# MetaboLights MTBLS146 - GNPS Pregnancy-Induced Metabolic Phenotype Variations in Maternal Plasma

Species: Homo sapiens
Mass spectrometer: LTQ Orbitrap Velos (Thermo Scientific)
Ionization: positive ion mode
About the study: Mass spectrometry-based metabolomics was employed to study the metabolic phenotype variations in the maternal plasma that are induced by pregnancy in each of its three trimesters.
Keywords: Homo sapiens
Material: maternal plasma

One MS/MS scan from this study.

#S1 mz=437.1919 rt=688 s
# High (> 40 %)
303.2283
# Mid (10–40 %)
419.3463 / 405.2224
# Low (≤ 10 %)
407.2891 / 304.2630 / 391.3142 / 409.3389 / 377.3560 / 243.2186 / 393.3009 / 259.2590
Tentative composition C24H30NaO6+. Another ion of the same compound would help confirm this. Some main peaks are unassigned, so the spectrum may be mixed.
